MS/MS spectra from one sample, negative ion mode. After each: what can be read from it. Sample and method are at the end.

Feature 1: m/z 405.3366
109.030(6) (C6H5O2-)
119.045(1)
121.026(1)
147.037(2)
153.131(2)
155.146(12)
167.151(4)
177.153(1)
177.167(3)
178.173(4)
182.157(1)
183.175(12) (C12H23O-)
183.192(2)
195.155(2)
195.175(24) (C13H23O-)
196.173(1)
197.149(1)
199.172(3)
205.192(1)
221.142(4)
221.160(3)
223.171(18) (C14H23O2- loss of C12H22O)
223.206(14) (C15H27O- loss of C11H18O2)
224.191(4)
225.185(2) (C14H25O2- loss of C12H20O)
233.200(2)
235.163(2)
245.154(2)
251.203(16) (C16H27O2- loss of C10H18O)
252.205(7)
309.318(2) (C21H41O- loss of C5H4O2)
319.291(7)
335.316(11)
378.354(2)
387.326(7) (C26H43O2- loss of H2O)
405.334(100) (precursor)
Annotation: Best ion formula, uncertain: C26H45O3-. (p = 0.80). Retention time: 261 s. Energy setting: 20.

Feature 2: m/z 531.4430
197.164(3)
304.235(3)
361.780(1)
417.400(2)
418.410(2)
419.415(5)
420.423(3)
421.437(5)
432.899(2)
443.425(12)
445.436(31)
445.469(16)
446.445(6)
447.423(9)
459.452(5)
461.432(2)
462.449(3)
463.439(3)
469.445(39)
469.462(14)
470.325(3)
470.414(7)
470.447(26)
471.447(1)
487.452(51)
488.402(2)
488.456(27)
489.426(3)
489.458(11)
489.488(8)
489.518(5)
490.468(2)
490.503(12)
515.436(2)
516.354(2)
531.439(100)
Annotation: Best ion formula, uncertain: C34H59O4-. Retention time: 260 s. Energy setting: 20.

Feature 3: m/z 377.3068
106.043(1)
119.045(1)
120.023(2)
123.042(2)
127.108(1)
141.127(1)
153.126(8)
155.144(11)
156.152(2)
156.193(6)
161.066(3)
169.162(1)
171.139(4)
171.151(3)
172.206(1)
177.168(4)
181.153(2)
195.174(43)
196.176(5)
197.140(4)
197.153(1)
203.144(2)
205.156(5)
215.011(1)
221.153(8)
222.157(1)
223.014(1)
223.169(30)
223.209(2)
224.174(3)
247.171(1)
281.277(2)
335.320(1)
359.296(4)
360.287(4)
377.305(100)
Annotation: Candidate ion formulas, none certain: C24H41O3- 0.90. If C24H41O3-: peaks explained: 359.296 C24H39O2-, 223.169 C14H23O2-, 221.153 C14H21O2-, 203.144 C14H19O-, 195.174 C13H23O-, 171.139 C10H19O2-, 155.144 C10H19O-. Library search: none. Retention time: 259 s. Energy setting: 20.

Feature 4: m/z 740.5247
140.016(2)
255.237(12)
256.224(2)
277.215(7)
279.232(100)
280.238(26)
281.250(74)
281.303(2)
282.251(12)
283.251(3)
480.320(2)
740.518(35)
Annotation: Ion formula C41H75NO8P-; adduct and structure open. A better scan would help confirm this. Retention time: 258 s. Energy setting: 20.

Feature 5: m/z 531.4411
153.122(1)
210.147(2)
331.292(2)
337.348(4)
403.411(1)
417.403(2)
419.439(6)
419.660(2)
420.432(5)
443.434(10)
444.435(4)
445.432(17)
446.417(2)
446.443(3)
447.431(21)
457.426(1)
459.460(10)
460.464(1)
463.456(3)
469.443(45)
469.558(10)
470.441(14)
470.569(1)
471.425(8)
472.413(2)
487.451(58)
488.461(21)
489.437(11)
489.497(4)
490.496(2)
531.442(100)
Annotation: Best ion formula, uncertain: C34H59O4-. Retention time: 263 s. Energy setting: 20.

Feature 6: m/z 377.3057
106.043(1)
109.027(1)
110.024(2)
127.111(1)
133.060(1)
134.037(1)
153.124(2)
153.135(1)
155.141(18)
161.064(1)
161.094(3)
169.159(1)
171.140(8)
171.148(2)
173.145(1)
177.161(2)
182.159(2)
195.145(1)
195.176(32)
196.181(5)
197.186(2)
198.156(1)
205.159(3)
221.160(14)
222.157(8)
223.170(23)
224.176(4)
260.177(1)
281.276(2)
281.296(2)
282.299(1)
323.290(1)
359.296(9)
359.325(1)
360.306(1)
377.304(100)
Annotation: Mass differences fit H2O to 359.296. By mass alone: 171.140 C10H19O2-, 110.024 C5H4NO2-. No confident formula. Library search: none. Retention time: 264 s. Energy setting: 20.

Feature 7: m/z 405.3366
109.034(3)
127.118(2)
148.045(3)
149.052(1)
153.124(5)
155.132(1)
155.142(5)
156.160(2)
169.161(1)
177.158(4)
181.156(3)
183.169(5)
191.099(1)
195.174(10) (C13H23O-)
196.169(1)
197.160(1)
197.189(1)
205.191(1)
221.148(2)
222.151(2)
223.136(3)
223.159(3)
223.176(12)
223.205(32) (C15H27O- loss of C11H18O2)
224.169(2)
224.209(2)
225.183(1)
249.179(6)
249.192(3)
251.199(8)
252.207(1)
309.314(4) (C21H41O- loss of C5H4O2)
377.342(1)
387.324(9) (C26H43O2- loss of H2O)
388.333(3)
405.338(100) (precursor)
Annotation: Best ion formula, uncertain: C26H45O3-. (p = 0.83). Retention time: 262 s. Energy setting: 20.

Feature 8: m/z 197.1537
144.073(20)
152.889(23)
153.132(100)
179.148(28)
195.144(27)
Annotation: Best ion formula, uncertain: C12H21O2-. Retention time: 263 s. Energy setting: 20.

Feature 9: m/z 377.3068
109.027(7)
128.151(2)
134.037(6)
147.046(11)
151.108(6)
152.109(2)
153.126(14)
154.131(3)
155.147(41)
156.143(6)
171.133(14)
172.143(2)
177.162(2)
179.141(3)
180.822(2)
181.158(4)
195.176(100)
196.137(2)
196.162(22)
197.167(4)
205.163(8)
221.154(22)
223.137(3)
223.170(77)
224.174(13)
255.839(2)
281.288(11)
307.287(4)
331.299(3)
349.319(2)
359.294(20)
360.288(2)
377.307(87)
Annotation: Mass differences fit H2O to 359.294. By mass alone: 151.108 C5H15N2O3-. No confident formula. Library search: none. Retention time: 259 s. Energy setting: 20.

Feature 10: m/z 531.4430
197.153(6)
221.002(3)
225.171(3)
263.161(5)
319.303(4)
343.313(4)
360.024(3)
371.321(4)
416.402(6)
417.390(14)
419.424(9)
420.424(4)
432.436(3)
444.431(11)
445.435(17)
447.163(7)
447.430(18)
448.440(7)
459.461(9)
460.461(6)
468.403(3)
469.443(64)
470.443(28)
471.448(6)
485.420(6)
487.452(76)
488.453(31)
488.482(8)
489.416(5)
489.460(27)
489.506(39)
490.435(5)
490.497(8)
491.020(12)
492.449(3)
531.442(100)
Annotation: Best ion formula, uncertain: C34H59O4-. Retention time: 259 s. Energy setting: 20.

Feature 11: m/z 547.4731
159.986(2)
197.153(100) (C12H21O2-)
198.151(5)
198.164(5)
208.075(2)
211.168(17)
212.174(3)
225.190(6)
240.782(3)
460.453(16)
Annotation: Best ion formula, uncertain: C35H63O4-. A better scan would help confirm this. (p = 0.77). Retention time: 263 s. Energy setting: 20.
Ranked candidates for C35H64O4 [M-H]-: Cohibin A, CCCCCCCCCCCCC=CCCC(O)C(O)CCCCCCCCCCCCC1=CC(C)OC1=O: 0.09 | Cohibin B, CCCCCCCCCCCCCCC=CCCC(O)C(O)CCCCCCCCCCC1=CC(C)OC1=O: 0.06 | CCCCCCCCCCCCCC1(C(=O)O)CC=CC(C)C1(CCCCCCCCCCCCC)C(=O)O: 0.06 | 9-[(Z)-tridec-9-enoyl]oxydocos-13-enoic acid, CCCC=CCCCCCCCC(=O)OC(CCCC=CCCCCCCCC)CCCCCCCC(=O)O: 0.04 | other: 0.75

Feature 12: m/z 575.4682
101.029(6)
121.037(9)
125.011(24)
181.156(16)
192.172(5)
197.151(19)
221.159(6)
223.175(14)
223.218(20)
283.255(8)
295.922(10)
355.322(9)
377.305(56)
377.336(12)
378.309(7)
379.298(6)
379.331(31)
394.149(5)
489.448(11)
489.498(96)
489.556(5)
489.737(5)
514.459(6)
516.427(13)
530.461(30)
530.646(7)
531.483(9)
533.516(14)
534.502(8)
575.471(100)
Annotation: Best ion formula, uncertain: C36H63O5-. This ion alone may not settle the call. Some main peaks are unassigned, so the spectrum may be mixed. Retention time: 259 s. Energy setting: 20.

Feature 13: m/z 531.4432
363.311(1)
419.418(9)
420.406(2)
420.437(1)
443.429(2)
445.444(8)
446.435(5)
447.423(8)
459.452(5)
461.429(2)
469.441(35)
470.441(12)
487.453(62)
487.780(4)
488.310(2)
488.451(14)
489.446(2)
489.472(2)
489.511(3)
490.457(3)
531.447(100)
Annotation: Mass differences fit CO2 to 487.453, C3H2O3 to 445.444. Candidate ion formulas, none certain: C34H59O4- 0.39. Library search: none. Retention time: 262 s. Energy setting: 20.

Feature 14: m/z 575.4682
125.028(11)
126.027(17)
162.899(10)
195.180(6)
197.154(64) (C12H21O2-)
198.159(8)
200.155(15)
212.182(9)
221.216(18)
349.316(28)
350.310(13)
377.304(100) (C24H41O3- loss of C12H22O2)
378.305(30)
379.299(8)
393.338(7) (C25H45O3- loss of C11H18O2)
489.508(7)
490.504(9)
530.463(9)
533.496(8)
557.486(12)
558.462(10)
575.471(21) (precursor)
Annotation: Best ion formula, uncertain: C36H63O5-. This ion alone may not settle the call. (p = 0.56). Retention time: 260 s. Energy setting: 20.

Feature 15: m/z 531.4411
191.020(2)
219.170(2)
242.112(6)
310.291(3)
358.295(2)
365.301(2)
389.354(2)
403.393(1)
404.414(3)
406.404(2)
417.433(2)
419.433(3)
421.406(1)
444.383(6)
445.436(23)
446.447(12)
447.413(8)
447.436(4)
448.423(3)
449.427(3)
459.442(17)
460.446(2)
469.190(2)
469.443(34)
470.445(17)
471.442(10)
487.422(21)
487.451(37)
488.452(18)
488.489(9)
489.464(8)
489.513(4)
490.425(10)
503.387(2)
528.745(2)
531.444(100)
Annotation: Best ion formula, uncertain: C34H59O4-. Retention time: 264 s. Energy setting: 20.

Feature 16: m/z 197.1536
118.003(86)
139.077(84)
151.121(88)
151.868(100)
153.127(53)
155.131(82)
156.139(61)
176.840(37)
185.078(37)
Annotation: Best ion formula, uncertain: C12H21O2-. A better scan would help confirm this. Retention time: 261 s. Energy setting: 20.

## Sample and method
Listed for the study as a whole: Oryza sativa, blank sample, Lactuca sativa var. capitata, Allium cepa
Instrument: Waters Xevo G2 Q-Tof
Sample metadata: tissue: shoot system; organism: Houttuynia cordata
Project: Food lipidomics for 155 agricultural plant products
